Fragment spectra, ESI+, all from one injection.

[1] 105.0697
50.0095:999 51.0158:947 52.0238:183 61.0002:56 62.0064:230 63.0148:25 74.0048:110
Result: The ion is C8H9+. Some main peaks are unassigned, so the spectrum may be mixed. Retention time: 112 s.

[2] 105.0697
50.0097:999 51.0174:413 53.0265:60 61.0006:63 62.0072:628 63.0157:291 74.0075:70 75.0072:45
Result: The ion is C8H9+. Some main peaks are unassigned, so the spectrum may be mixed. Retention time: 112 s.

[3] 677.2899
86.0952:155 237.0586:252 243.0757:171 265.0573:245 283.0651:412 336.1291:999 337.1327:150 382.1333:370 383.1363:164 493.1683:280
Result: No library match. No formula scored well. Fragments with one fitting formula: 86.0952 C5H12N+. Commonly read as 86.0952 (leucine or isoleucine immonium), though other structures fit. Retention time: 114 s.

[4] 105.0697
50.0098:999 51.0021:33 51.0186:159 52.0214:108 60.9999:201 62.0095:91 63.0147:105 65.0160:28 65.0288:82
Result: The ion is C8H9+. Some main peaks are unassigned, so the spectrum may be mixed. Retention time: 115 s.

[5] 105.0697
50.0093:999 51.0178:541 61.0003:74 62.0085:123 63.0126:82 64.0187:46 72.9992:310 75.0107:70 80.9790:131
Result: The ion is C8H9+. Some main peaks are unassigned, so the spectrum may be mixed. Retention time: 115 s.

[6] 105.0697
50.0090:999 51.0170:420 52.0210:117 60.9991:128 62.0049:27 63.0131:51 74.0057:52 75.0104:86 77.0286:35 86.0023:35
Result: The ion is C8H9+. Some main peaks are unassigned, so the spectrum may be mixed. Retention time: 117 s.

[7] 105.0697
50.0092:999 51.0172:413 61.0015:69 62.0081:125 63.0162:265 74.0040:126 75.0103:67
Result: The ion is C8H9+. Some main peaks are unassigned, so the spectrum may be mixed. Retention time: 117 s.

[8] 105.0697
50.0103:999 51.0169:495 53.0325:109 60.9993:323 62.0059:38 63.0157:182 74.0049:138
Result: The ion is C8H9+. Some main peaks are unassigned, so the spectrum may be mixed. Retention time: 118 s.

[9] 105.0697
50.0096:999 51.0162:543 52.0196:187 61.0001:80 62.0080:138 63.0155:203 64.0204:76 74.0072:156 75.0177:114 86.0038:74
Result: The ion is C8H9+. Some main peaks are unassigned, so the spectrum may be mixed. Retention time: 120 s.

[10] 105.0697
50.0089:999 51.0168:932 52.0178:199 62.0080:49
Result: The ion is C8H9+. Some main peaks are unassigned, so the spectrum may be mixed. Retention time: 121 s.

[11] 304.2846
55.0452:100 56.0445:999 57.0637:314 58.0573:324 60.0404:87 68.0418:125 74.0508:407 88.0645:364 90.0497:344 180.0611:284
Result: Tentative composition C17H38NO3+. Another ion of the same compound would help confirm this. Some main peaks are unassigned, so the spectrum may be mixed. Retention time: 125 s.

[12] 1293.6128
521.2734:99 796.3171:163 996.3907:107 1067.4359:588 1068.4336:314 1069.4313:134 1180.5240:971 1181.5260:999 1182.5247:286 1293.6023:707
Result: [M+Na]+ of C62H86N12O17; a weak lead is Actinomycin X0(beta), Cc1c2oc3c(C)ccc(C(=O)NC4C(=O)NC(C(C)C)C(=O)N5CCCC5C(=O)N(C)CC(=O)N(C)C(C(C)C)C(=O)OC4C)c3nc-2c(C(=O)NC2C(=O)NC(C(C)C)C(=O)N3CC(O)CC3C(=O)N(C)CC(=O)N(C)C(C(C)C)C(=O)OC2C)c(N)c1=O or something close to it. (p = 0.54). Retention time: 127 s.
Chance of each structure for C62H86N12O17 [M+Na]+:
- 21% Actinomycin X0(beta), Cc1c2oc3c(C)ccc(C(=O)NC4C(=O)NC(C(C)C)C(=O)N5CCCC5C(=O)N(C)CC(=O)N(C)C(C(C)C)C(=O)OC4C)c3nc-2c(C(=O)NC2C(=O)NC(C(C)C)C(=O)N3CC(O)CC3C(=O)N(C)CC(=O)N(C)C(C(C)C)C(=O)OC2C)c(N)c1=O
- 7% Cc1c2oc3c(C)ccc(C(=O)NC4C(=O)NC(C(C)C)C(=O)N5CC(O)CC5C(=O)N(C)CC(=O)N(C)C(C(C)C)C(=O)OC4C)c3nc-2c(C(=O)NC2C(=O)NC(C(C)C)C(=O)N3CCCC3C(=O)N(C)CC(=O)N(C)C(C(C)C)C(=O)OC2C)c(N)c1=O
- 72% none of these

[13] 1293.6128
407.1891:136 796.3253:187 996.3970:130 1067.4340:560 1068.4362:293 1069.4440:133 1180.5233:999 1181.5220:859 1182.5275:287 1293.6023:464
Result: [M+Na]+ of C62H86N12O17; a weak lead is Actinomycin X0(beta), Cc1c2oc3c(C)ccc(C(=O)NC4C(=O)NC(C(C)C)C(=O)N5CCCC5C(=O)N(C)CC(=O)N(C)C(C(C)C)C(=O)OC4C)c3nc-2c(C(=O)NC2C(=O)NC(C(C)C)C(=O)N3CC(O)CC3C(=O)N(C)CC(=O)N(C)C(C(C)C)C(=O)OC2C)c(N)c1=O or something close to it. (p = 0.55). Retention time: 127 s.
Chance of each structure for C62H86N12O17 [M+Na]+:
- 22% Actinomycin X0(beta), Cc1c2oc3c(C)ccc(C(=O)NC4C(=O)NC(C(C)C)C(=O)N5CCCC5C(=O)N(C)CC(=O)N(C)C(C(C)C)C(=O)OC4C)c3nc-2c(C(=O)NC2C(=O)NC(C(C)C)C(=O)N3CC(O)CC3C(=O)N(C)CC(=O)N(C)C(C(C)C)C(=O)OC2C)c(N)c1=O
- 7% Cc1c2oc3c(C)ccc(C(=O)NC4C(=O)NC(C(C)C)C(=O)N5CC(O)CC5C(=O)N(C)CC(=O)N(C)C(C(C)C)C(=O)OC4C)c3nc-2c(C(=O)NC2C(=O)NC(C(C)C)C(=O)N3CCCC3C(=O)N(C)CC(=O)N(C)C(C(C)C)C(=O)OC2C)c(N)c1=O
- 71% none of these

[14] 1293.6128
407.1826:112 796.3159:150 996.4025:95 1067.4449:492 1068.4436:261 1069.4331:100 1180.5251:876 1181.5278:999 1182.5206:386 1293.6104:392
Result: [M+Na]+ of C62H86N12O17; a weak lead is Actinomycin X0(beta), Cc1c2oc3c(C)ccc(C(=O)NC4C(=O)NC(C(C)C)C(=O)N5CCCC5C(=O)N(C)CC(=O)N(C)C(C(C)C)C(=O)OC4C)c3nc-2c(C(=O)NC2C(=O)NC(C(C)C)C(=O)N3CC(O)CC3C(=O)N(C)CC(=O)N(C)C(C(C)C)C(=O)OC2C)c(N)c1=O or something close to it. (p = 0.54). Retention time: 128 s.
Chance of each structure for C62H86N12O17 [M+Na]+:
- 21% Actinomycin X0(beta), Cc1c2oc3c(C)ccc(C(=O)NC4C(=O)NC(C(C)C)C(=O)N5CCCC5C(=O)N(C)CC(=O)N(C)C(C(C)C)C(=O)OC4C)c3nc-2c(C(=O)NC2C(=O)NC(C(C)C)C(=O)N3CC(O)CC3C(=O)N(C)CC(=O)N(C)C(C(C)C)C(=O)OC2C)c(N)c1=O
- 7% Cc1c2oc3c(C)ccc(C(=O)NC4C(=O)NC(C(C)C)C(=O)N5CC(O)CC5C(=O)N(C)CC(=O)N(C)C(C(C)C)C(=O)OC4C)c3nc-2c(C(=O)NC2C(=O)NC(C(C)C)C(=O)N3CCCC3C(=O)N(C)CC(=O)N(C)C(C(C)C)C(=O)OC2C)c(N)c1=O
- 72% none of these

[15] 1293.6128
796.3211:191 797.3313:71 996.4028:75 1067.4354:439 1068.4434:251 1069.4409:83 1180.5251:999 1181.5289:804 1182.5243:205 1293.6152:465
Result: [M+Na]+ of C62H86N12O17; a weak lead is Actinomycin X0(beta), Cc1c2oc3c(C)ccc(C(=O)NC4C(=O)NC(C(C)C)C(=O)N5CCCC5C(=O)N(C)CC(=O)N(C)C(C(C)C)C(=O)OC4C)c3nc-2c(C(=O)NC2C(=O)NC(C(C)C)C(=O)N3CC(O)CC3C(=O)N(C)CC(=O)N(C)C(C(C)C)C(=O)OC2C)c(N)c1=O or something close to it. (p = 0.55). Retention time: 129 s.
Chance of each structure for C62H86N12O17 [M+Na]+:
- 22% Actinomycin X0(beta), Cc1c2oc3c(C)ccc(C(=O)NC4C(=O)NC(C(C)C)C(=O)N5CCCC5C(=O)N(C)CC(=O)N(C)C(C(C)C)C(=O)OC4C)c3nc-2c(C(=O)NC2C(=O)NC(C(C)C)C(=O)N3CC(O)CC3C(=O)N(C)CC(=O)N(C)C(C(C)C)C(=O)OC2C)c(N)c1=O
- 7% Cc1c2oc3c(C)ccc(C(=O)NC4C(=O)NC(C(C)C)C(=O)N5CC(O)CC5C(=O)N(C)CC(=O)N(C)C(C(C)C)C(=O)OC4C)c3nc-2c(C(=O)NC2C(=O)NC(C(C)C)C(=O)N3CCCC3C(=O)N(C)CC(=O)N(C)C(C(C)C)C(=O)OC2C)c(N)c1=O
- 71% none of these

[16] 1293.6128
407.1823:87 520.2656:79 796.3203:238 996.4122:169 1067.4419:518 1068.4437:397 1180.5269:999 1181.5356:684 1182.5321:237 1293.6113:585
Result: [M+Na]+ of C62H86N12O17; a weak lead is Actinomycin X0(beta), Cc1c2oc3c(C)ccc(C(=O)NC4C(=O)NC(C(C)C)C(=O)N5CCCC5C(=O)N(C)CC(=O)N(C)C(C(C)C)C(=O)OC4C)c3nc-2c(C(=O)NC2C(=O)NC(C(C)C)C(=O)N3CC(O)CC3C(=O)N(C)CC(=O)N(C)C(C(C)C)C(=O)OC2C)c(N)c1=O or something close to it. (p = 0.54). Retention time: 134 s.
Chance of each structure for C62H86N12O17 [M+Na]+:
- 21% Actinomycin X0(beta), Cc1c2oc3c(C)ccc(C(=O)NC4C(=O)NC(C(C)C)C(=O)N5CCCC5C(=O)N(C)CC(=O)N(C)C(C(C)C)C(=O)OC4C)c3nc-2c(C(=O)NC2C(=O)NC(C(C)C)C(=O)N3CC(O)CC3C(=O)N(C)CC(=O)N(C)C(C(C)C)C(=O)OC2C)c(N)c1=O
- 7% Cc1c2oc3c(C)ccc(C(=O)NC4C(=O)NC(C(C)C)C(=O)N5CC(O)CC5C(=O)N(C)CC(=O)N(C)C(C(C)C)C(=O)OC4C)c3nc-2c(C(=O)NC2C(=O)NC(C(C)C)C(=O)N3CCCC3C(=O)N(C)CC(=O)N(C)C(C(C)C)C(=O)OC2C)c(N)c1=O
- 72% none of these

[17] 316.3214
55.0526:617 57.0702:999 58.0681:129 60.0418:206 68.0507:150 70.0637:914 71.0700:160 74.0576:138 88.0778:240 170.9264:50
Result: [M+H]+ of C19H41NO2; a weak lead is 2-[2-hydroxyethyl(pentadecyl)amino]ethanol, CCCCCCCCCCCCCCCN(CCO)CCO or something close to it. Class: Organonitrogen compounds. (p = 0.55). Retention time: 134 s.
Chance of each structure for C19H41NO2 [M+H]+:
- 55% 2-[2-hydroxyethyl(pentadecyl)amino]ethanol, CCCCCCCCCCCCCCCN(CCO)CCO
- 45% none of these
Peaks:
- 70.0637 C4H8N+
- 68.0507 C4H6N+
- 57.0702 C4H9+
- 55.0526 C4H7+

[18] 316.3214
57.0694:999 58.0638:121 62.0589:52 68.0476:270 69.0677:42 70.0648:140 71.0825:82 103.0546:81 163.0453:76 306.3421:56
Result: [M+H]+ of C19H41NO2; a weak lead is 2-[2-hydroxyethyl(pentadecyl)amino]ethanol, CCCCCCCCCCCCCCCN(CCO)CCO or something close to it. A better scan would help confirm this. (p = 0.51). Retention time: 135 s.
Chance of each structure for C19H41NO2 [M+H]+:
- 51% 2-[2-hydroxyethyl(pentadecyl)amino]ethanol, CCCCCCCCCCCCCCCN(CCO)CCO
- 49% none of these
Peaks:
- 70.0648 C4H8N+
- 68.0476 C4H6N+
- 62.0589 C2H8NO+
- 58.0638 C3H8N+
- 57.0694 C4H9+

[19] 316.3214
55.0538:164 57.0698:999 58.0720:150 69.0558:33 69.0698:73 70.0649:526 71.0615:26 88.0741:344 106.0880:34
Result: [M+H]+ of C19H41NO2; a weak lead is 2-[2-hydroxyethyl(pentadecyl)amino]ethanol, CCCCCCCCCCCCCCCN(CCO)CCO or something close to it. (p = 0.55). Retention time: 136 s.
Chance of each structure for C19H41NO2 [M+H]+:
- 55% 2-[2-hydroxyethyl(pentadecyl)amino]ethanol, CCCCCCCCCCCCCCCN(CCO)CCO
- 45% none of these
Peaks:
- 88.0741 C4H10NO+
- 70.0649 C4H8N+
- 69.0698 C5H9+
- 57.0698 C4H9+
- 55.0538 C4H7+

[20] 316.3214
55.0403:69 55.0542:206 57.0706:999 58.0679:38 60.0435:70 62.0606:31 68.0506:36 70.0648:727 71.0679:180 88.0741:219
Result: [M+H]+ of C19H41NO2; a weak lead is 2-[2-hydroxyethyl(pentadecyl)amino]ethanol, CCCCCCCCCCCCCCCN(CCO)CCO or something close to it. (p = 0.55). Retention time: 136 s.
Chance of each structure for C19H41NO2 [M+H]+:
- 55% 2-[2-hydroxyethyl(pentadecyl)amino]ethanol, CCCCCCCCCCCCCCCN(CCO)CCO
- 45% none of these
Peaks:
- 88.0741 C4H10NO+
- 70.0648 C4H8N+
- 60.0435 C2H6NO+
- 57.0706 C4H9+
- 55.0542 C4H7+

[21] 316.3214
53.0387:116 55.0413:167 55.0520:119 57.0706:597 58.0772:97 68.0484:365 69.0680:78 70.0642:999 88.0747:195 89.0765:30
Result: [M+H]+ of C19H41NO2; a weak lead is 2-[2-hydroxyethyl(pentadecyl)amino]ethanol, CCCCCCCCCCCCCCCN(CCO)CCO or something close to it. (p = 0.55). Retention time: 136 s.
Chance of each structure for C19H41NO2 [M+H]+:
- 55% 2-[2-hydroxyethyl(pentadecyl)amino]ethanol, CCCCCCCCCCCCCCCN(CCO)CCO
- 45% none of these
Peaks:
- 88.0747 C4H10NO+
- 70.0642 C4H8N+
- 68.0484 C4H6N+
- 57.0706 C4H9+
- 53.0387 C4H5+

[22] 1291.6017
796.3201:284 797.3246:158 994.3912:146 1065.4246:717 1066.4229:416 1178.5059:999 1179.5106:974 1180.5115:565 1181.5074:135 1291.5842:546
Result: Tentative composition C62H84N12NaO17+. (p = 0.62). Retention time: 137 s.

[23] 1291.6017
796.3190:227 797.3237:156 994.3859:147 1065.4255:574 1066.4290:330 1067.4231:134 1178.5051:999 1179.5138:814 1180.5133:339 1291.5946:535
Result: Tentative composition C62H84N12NaO17+. (p = 0.62). Retention time: 137 s.

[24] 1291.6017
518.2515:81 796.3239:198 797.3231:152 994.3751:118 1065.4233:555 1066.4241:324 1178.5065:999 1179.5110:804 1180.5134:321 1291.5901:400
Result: Tentative composition C62H84N12NaO17+. (p = 0.62). Retention time: 138 s.

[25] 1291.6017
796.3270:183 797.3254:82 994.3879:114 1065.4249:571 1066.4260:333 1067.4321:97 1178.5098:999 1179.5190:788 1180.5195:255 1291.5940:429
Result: Tentative composition C62H84N12NaO17+. Class: Peptidomimetics. (p = 0.62). Retention time: 138 s.

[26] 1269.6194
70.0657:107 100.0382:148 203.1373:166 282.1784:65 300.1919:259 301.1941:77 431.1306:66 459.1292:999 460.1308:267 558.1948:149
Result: Tentative composition C60H86N12NaO17+. Another ion of the same compound would help confirm this. (p = 0.67). Retention time: 138 s.
Peaks:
- 70.0657 C4H8N+

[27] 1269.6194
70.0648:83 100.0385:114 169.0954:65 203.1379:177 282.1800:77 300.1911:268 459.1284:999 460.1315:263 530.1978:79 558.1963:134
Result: Tentative composition C60H86N12NaO17+. Another ion of the same compound would help confirm this. (p = 0.65). Retention time: 138 s.
Peaks:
- 100.0385 C4H6NO2+
- 70.0648 C4H8N+

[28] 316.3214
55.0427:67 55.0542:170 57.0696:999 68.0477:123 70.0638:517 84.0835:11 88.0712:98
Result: [M+H]+ of C19H41NO2; a weak lead is 2-[2-hydroxyethyl(pentadecyl)amino]ethanol, CCCCCCCCCCCCCCCN(CCO)CCO or something close to it. Class: Organonitrogen compounds. (p = 0.56). Retention time: 139 s.
Chance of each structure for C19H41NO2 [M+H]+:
- 56% 2-[2-hydroxyethyl(pentadecyl)amino]ethanol, CCCCCCCCCCCCCCCN(CCO)CCO
- 44% none of these
Peaks:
- 70.0638 C4H8N+
- 68.0477 C4H6N+
- 57.0696 C4H9+
- 55.0542 C4H7+

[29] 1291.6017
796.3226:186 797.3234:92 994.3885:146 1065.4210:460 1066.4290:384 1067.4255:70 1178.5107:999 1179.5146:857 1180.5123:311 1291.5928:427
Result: Tentative composition C62H84N12NaO17+. (p = 0.62). Retention time: 139 s.

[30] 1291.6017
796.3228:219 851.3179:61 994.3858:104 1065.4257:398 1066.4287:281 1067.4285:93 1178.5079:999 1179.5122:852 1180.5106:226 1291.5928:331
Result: Tentative composition C62H84N12NaO17+. Class: Peptidomimetics. (p = 0.62). Retention time: 139 s.

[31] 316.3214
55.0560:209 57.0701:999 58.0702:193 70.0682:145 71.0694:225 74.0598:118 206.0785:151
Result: The ion is C19H42NO2+. A better scan would help confirm this. (p = 0.97). Retention time: 139 s.
Chance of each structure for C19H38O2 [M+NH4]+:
- 15% FA 19:0, CCCCCCCCCCCCCCCCCCC(=O)O
- 3% pristanate, CC(C)CCCC(C)CCCC(C)CCCC(C)C(=O)O
- 82% none of these
Peaks:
- 57.0701 C4H9+

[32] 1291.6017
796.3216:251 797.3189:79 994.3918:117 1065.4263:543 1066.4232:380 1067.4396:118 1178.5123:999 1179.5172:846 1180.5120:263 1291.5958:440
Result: Tentative composition C62H84N12NaO17+. Class: Peptidomimetics. (p = 0.62). Retention time: 140 s.

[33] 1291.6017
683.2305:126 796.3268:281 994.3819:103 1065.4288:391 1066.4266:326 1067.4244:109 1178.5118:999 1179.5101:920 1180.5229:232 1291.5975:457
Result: Tentative composition C62H84N12NaO17+. (p = 0.62). Retention time: 140 s.

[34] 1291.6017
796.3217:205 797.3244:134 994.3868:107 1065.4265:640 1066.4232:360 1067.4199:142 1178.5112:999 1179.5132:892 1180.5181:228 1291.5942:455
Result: Tentative composition C62H84N12NaO17+. (p = 0.62). Retention time: 140 s.

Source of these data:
Species: Antarctic bacteria
MS platform: Agilent QTOF
Medium: IMA
Treatment: lipopolysaccharide (LPS)
Data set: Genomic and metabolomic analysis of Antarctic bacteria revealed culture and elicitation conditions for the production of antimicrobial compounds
